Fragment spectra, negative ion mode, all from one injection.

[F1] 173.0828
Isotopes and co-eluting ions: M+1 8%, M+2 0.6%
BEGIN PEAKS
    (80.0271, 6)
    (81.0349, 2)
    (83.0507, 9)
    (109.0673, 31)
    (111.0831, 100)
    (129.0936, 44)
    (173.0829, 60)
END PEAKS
Precursor loses CO2 to 129.0936, CH2O2 + H2O to 109.0673. Elutes at 89 s. Energy setting: 53.

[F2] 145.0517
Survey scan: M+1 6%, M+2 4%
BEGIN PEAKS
    (52.9630, 3)
    (57.0345, 20) = C3H5O- (C3H4O3 lost)
    (83.0507, 25) = C5H7O- (CH2O3 lost)
    (87.0095, 100) = C3H3O3- (C3H6O lost)
    (91.9748, 5)
    (95.9853, 5)
    (96.1288, 4)
    (99.0822, 5)
    (127.0414, 20) = C6H7O3- (H2O lost)
    (145.0513, 5) = precursor
END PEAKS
Ion formula probably C6H9O4-. Elutes at 86 s. Energy setting: 53.

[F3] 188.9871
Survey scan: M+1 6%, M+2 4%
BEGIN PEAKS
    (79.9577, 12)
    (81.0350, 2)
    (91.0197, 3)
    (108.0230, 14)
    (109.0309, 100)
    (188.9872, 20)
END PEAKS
Ion C6H5O5S-, likely [M-H]- of C6H6O5S; structure open. Elutes at 95 s. Energy setting: 53.

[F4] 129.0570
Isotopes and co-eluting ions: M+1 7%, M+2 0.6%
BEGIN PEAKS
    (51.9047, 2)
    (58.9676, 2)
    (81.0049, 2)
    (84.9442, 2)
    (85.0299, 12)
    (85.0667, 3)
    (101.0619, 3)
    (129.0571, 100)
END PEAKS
Precursor loses CO to 101.0619, CO2 to 85.0667. Elutes at 85 s. Energy setting: 53.

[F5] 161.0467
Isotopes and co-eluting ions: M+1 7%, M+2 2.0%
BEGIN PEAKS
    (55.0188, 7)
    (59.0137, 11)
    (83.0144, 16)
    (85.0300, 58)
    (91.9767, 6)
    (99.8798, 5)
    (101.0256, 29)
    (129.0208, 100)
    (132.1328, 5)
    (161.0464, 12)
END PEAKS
Ion formula probably C7H5N4O-. A better scan would help confirm this. Elutes at 89 s. Energy setting: 53.

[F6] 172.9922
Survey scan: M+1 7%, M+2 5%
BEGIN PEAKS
    (79.9577, 11)
    (93.0354, 100) = C6H5O- (SO3 lost)
    (172.9922, 20) = precursor
END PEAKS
Ion C6H5O4S-, likely [M-H]- of C6H6O4S; structure open. Elutes at 95 s. Energy setting: 53.
Structure candidates for C6H6O4S [M-H]-, most likely first: O-phenolsulfonic acid, O=S(=O)(O)c1ccccc1O (0.20) | Phenylsulfate, O=S(=O)(O)Oc1ccccc1 (0.18) | Phenolsulfonic acid, O=S(=O)(O)c1ccc(O)cc1 (0.09) | m-Phenolsulfonic acid, O=S(=O)(O)c1cccc(O)c1 (0.09) | 4-oxocyclohexa-1,5-diene-1-sulfonic acid, O=C1C=CC(S(=O)(=O)O)=CC1 (0.08) | none of these (0.36)

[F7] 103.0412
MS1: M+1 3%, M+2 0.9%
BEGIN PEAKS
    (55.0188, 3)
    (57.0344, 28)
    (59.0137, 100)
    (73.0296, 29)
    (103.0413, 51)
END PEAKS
No confident match or formula. Elutes at 92 s. Energy setting: 53.

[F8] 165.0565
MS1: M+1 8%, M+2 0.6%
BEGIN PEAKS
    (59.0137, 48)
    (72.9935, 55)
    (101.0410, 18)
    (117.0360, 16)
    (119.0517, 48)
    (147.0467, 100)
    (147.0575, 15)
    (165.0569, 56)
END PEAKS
Precursor loses H2O to 147.0467, CH2O2 to 119.0517, CH2O2 + H2O to 101.0410. Elutes at 86 s. Energy setting: 53.

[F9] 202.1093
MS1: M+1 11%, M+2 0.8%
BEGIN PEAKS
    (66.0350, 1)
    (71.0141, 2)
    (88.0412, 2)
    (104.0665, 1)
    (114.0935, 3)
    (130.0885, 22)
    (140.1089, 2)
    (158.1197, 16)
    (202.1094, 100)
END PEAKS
Precursor loses CO2 to 158.1197. Elutes at 89 s. Energy setting: 53.

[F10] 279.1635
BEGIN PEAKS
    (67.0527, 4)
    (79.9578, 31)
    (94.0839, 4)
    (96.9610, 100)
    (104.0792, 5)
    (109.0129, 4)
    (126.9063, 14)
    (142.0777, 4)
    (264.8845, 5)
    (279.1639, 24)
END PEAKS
Likely calcium adduct ion: CaC15H27O2-. Elutes at 92 s. Energy setting: 53.

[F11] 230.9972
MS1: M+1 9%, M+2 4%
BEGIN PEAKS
    (82.0065, 2)
    (91.0197, 3)
    (92.0275, 31) = C6H4O-•
    (95.0147, 15) = C5H3O2-
    (108.0229, 14) = C6H4O2-•
    (110.9771, 3)
    (136.0177, 20) = C7H4O3-•
    (151.0412, 100) = C8H7O3- (SO3 lost)
    (230.9973, 19) = precursor
END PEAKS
Ion formula probably C8H7O6S-. Elutes at 92 s. Energy setting: 53.
Structure candidates for C8H8O6S [M-H]-, most likely first: methyl-4-hydroxybenzoate O-sulfate, COC(=O)c1ccc(OS(=O)(=O)O)cc1 (0.22) | Vanillin-4-sulfate, COc1cc(C=O)ccc1OS(=O)(=O)O (0.04) | none of these (0.74)

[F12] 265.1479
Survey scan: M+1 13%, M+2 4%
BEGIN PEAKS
    (79.9577, 20)
    (95.9531, 5)
    (96.9611, 100) = HO4S-
    (265.1481, 28) = precursor
END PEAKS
Likely Dodecyl sulfate, CCCCCCCCCCCCOS(=O)(=O)O or a close isomer (C12H26O4S, [M-H]-). Likely class: Organic sulfuric acids and derivatives. Elutes at 89 s. Energy setting: 53.
Structure candidates for C12H26O4S [M-H]-, most likely first: Dodecyl sulfate, CCCCCCCCCCCCOS(=O)(=O)O (0.46) | none of these (0.54)

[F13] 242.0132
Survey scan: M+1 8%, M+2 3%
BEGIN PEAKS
    (79.9577, 4)
    (108.0467, 3)
    (120.0468, 16) = C7H6NO-
    (132.0468, 6) = C8H6NO-
    (134.0263, 2)
    (134.0624, 7) = C8H8NO-
    (144.0463, 2)
    (160.0415, 10) = C9H6NO2- (H2O3S lost)
    (162.0572, 100) = C9H8NO2- (SO3 lost)
    (242.0133, 20) = precursor
END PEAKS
Ion C9H8NO5S-, likely [M-H]- of C9H9NO5S; structure open. Likely class: Organic sulfuric acids and derivatives. Elutes at 96 s. Energy setting: 53.
Structure candidates for C9H9NO5S [M-H]-, most likely first: O=C1CCc2c(cccc2OS(=O)(=O)O)N1 (in silico) (0.14) | O=C1CCc2cccc(OS(=O)(=O)O)c2N1 (in silico) (0.03) | none of these (0.83)

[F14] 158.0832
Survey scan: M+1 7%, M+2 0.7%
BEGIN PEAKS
    (74.0249, 100) = C2H4NO2- (C5H8O lost)
    (98.0620, 3)
    (114.0936, 9) = C6H12NO- (CO2 lost)
    (116.0732, 5)
    (158.0834, 23) = precursor
END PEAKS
Ion formula probably C7H12NO3-. Elutes at 85 s. Energy setting: 53.
Structure candidates for C7H13NO3 [M-H]-, most likely first: Isovalerylglycine, CC(C)CC(=O)NCC(=O)O (0.16) | 2-methylbutyrylglycine, CCC(C)C(=O)NCC(=O)O (0.10) | none of these (0.74)

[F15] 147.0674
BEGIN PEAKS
    (57.0341, 3)
    (59.0137, 3)
    (71.0503, 100) = C4H7O- (C2H4O3 lost)
    (72.9933, 6) = C2HO3- (C4H10O lost)
    (75.0088, 3)
    (91.9734, 2)
    (129.0568, 5) = C6H9O3- (H2O lost)
    (147.0674, 86) = precursor
END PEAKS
Ion C6H11O4-, likely [M-H]- of C6H12O4; structure open. Elutes at 95 s. Energy setting: 53.

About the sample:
Organism: Rattus norvegicus
Instrument: Thermo Q Exactive Orbitrap
Preparation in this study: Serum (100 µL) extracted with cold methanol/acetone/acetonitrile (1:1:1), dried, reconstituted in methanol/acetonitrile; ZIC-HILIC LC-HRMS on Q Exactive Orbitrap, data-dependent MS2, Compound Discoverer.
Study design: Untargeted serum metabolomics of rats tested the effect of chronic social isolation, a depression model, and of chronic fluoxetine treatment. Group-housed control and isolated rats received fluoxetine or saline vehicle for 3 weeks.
Dose: 15 mg/kg/day
Material: serum
Treatment: fluoxetine
Health: control (group housed)
Time: 3 weeks treatment
Dataset: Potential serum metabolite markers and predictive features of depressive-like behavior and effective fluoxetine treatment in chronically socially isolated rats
